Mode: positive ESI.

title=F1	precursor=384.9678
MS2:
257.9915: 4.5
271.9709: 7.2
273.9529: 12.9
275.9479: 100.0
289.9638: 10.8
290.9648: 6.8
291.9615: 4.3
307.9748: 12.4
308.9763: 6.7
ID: Reads as inorganic or metal-containing ion. (p = 0.65). Observed at 1.5 min.

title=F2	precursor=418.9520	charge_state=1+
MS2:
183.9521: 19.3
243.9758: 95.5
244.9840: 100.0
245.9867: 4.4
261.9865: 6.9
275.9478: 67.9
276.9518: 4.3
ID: Reads as inorganic or metal-containing ion. (p = 0.80). Observed at 1.5 min.

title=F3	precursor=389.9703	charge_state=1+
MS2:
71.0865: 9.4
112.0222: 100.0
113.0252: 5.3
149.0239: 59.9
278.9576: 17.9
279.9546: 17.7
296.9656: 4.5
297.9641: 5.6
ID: Reads as inorganic or metal-containing ion. (p = 0.80). Observed at 1.5 min.

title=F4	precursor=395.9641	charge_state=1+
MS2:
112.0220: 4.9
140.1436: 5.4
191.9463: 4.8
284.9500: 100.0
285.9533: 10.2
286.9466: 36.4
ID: Reads as inorganic or metal-containing ion. (p = 0.80). Observed at 2.1 min.

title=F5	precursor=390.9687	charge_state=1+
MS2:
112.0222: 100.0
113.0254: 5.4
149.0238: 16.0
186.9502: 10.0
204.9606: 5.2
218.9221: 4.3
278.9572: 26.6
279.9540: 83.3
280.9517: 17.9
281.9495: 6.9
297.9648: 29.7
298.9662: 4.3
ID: Reads as inorganic or metal-containing ion. (p = 0.80). Observed at 2.2 min.

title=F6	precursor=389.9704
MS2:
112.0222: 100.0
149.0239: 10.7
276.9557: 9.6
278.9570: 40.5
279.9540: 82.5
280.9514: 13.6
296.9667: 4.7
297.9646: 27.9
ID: Reads as inorganic or metal-containing ion. (p = 0.80). Observed at 2.2 min.

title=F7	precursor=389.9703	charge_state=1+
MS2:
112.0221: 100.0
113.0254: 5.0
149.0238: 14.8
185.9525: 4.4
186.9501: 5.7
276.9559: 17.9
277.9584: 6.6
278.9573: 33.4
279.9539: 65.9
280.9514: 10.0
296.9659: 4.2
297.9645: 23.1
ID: Reads as inorganic or metal-containing ion. (p = 0.80). Observed at 2.8 min.

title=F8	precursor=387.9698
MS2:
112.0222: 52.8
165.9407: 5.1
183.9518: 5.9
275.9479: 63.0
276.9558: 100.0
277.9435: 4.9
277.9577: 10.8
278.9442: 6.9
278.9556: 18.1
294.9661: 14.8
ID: Reads as inorganic or metal-containing ion. (p = 0.80). Observed at 3.1 min.

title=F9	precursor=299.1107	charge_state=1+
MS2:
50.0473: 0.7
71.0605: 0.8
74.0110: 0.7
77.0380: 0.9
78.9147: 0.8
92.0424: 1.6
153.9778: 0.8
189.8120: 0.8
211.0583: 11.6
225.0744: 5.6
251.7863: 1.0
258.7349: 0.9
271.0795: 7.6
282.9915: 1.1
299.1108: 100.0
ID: Mass differences fit C2H4 to 271.0795. Tentatively Triethyl citrate, CCOC(=O)CC(O)(CC(=O)OCC)C(=O)OCC (C12H20O7, [M+Na]+). Likely class: Carboxylic acids and derivatives. This scan alone may not settle the call. (p = 0.64). Observed at 3.1 min.
Ranked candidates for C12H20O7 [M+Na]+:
- Triethyl citrate, CCOC(=O)CC(O)(CC(=O)OCC)C(=O)OCC, p=0.64
- none of these, p=0.36

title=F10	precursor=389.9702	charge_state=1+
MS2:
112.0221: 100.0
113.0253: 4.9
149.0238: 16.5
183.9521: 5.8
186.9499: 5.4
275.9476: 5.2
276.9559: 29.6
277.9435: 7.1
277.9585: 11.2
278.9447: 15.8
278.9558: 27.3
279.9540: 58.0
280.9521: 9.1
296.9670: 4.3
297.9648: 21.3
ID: Reads as inorganic or metal-containing ion. (p = 0.80). Observed at 3.1 min.

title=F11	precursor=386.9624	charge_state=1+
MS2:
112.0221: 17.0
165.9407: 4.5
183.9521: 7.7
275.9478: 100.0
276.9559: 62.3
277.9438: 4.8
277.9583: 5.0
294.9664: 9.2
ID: Reads as inorganic or metal-containing ion. (p = 0.80). Observed at 3.4 min.

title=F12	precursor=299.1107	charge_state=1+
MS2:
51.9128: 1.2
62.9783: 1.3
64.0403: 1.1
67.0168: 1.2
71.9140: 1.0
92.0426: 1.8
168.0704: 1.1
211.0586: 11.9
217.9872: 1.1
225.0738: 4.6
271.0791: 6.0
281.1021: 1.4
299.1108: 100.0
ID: Mass differences fit C2H4 to 271.0791. Tentatively Triethyl citrate, CCOC(=O)CC(O)(CC(=O)OCC)C(=O)OCC (C12H20O7, [M+Na]+). Likely class: Carboxylic acids and derivatives. This scan alone may not settle the call. (p = 0.57). Observed at 3.5 min.
Ranked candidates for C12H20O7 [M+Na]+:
- Triethyl citrate, CCOC(=O)CC(O)(CC(=O)OCC)C(=O)OCC, p=0.57
- none of these, p=0.43

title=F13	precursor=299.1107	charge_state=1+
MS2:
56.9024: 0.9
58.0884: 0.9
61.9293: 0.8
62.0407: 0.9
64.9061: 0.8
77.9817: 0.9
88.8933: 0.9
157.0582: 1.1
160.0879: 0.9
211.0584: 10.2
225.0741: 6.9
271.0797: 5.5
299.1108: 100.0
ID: Mass differences fit C2H4 to 271.0797. Tentatively Triethyl citrate, CCOC(=O)CC(O)(CC(=O)OCC)C(=O)OCC (C12H20O7, [M+Na]+). Likely class: Carboxylic acids and derivatives. This scan alone may not settle the call. (p = 0.59). Observed at 4.4 min.
Ranked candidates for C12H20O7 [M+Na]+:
- Triethyl citrate, CCOC(=O)CC(O)(CC(=O)OCC)C(=O)OCC, p=0.59
- none of these, p=0.41

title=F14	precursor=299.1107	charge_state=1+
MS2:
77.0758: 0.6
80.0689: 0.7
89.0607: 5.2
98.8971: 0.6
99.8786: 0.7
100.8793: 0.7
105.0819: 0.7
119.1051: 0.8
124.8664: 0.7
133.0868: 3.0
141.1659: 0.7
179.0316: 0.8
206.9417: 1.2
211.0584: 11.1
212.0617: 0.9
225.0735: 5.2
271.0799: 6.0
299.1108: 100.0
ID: Mass differences fit C2H4 to 271.0799. Tentatively Triethyl citrate, CCOC(=O)CC(O)(CC(=O)OCC)C(=O)OCC (C12H20O7, [M+Na]+). Likely class: Carboxylic acids and derivatives. (p = 0.52). Observed at 6.4 min.
Ranked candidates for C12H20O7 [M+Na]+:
- Triethyl citrate, CCOC(=O)CC(O)(CC(=O)OCC)C(=O)OCC, p=0.52
- none of these, p=0.48

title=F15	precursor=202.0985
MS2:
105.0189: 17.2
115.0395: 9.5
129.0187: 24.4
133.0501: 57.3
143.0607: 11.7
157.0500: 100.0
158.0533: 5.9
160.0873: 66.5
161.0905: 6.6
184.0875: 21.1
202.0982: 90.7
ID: Mass differences fit H2O to 184.0875, C2H2O to 160.0873. Fragments with one fitting formula: 160.0873 C9H10N3+, 143.0607 C9H7N2+. No formula scored well. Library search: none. Observed at 6.5 min.

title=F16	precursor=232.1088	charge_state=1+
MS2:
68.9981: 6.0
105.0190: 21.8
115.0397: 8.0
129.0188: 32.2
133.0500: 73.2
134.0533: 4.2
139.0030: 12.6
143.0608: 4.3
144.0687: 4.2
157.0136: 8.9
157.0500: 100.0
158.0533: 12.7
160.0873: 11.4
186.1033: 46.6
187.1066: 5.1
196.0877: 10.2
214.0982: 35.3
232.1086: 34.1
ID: Mass differences fit H2O to 214.0982, 2 H2O to 196.0877, CH2O2 to 186.1033. Likely formula C12H13N3O2 ([M+H]+, ion C12H14N3O2+). Much of the strong signal is not assigned to this ion. Observed at 6.7 min.

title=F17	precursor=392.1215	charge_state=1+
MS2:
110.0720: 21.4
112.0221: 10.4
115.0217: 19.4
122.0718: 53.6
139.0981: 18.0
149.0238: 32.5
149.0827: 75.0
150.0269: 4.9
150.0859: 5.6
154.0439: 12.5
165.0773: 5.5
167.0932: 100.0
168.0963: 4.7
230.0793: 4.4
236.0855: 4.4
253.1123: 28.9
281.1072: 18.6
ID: Fragments with one fitting formula: 167.0932 C7H11N4O+, 165.0773 C7H9N4O+, 149.0827 C7H9N4+, 139.0981 C6H11N4+, 122.0718 C6H8N3+, 110.0720 C5H8N3+. Commonly read as 110.0720 (histidine immonium), though other structures fit. Candidate ion formulas, none certain: C16H18N5O7+ (59% of fragment height). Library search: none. Observed at 6.9 min.

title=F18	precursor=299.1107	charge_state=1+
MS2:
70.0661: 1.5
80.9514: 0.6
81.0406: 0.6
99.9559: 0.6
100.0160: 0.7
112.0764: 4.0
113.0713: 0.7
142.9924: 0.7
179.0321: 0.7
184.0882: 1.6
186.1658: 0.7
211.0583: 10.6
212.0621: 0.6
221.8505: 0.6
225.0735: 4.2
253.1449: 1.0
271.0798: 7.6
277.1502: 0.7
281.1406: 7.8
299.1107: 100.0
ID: Mass differences fit C2H4 to 271.0798. Fragments with one fitting formula: 113.0713 C5H9N2O+, 112.0764 C6H10NO+. No formula scored well. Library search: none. Observed at 7.1 min.

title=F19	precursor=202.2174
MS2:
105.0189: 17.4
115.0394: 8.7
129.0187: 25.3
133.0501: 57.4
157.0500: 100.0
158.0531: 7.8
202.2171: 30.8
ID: Best ion formula, uncertain: C12H28NO+. This spectrum alone may not be enough to confirm it. Much of the strong signal is not assigned to this ion. Observed at 7.1 min.

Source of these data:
Species: Homo sapiens
MS platform: Q Exactive
Run details: time: 0 h; treatment: untreated; material: cultured cells
Dataset: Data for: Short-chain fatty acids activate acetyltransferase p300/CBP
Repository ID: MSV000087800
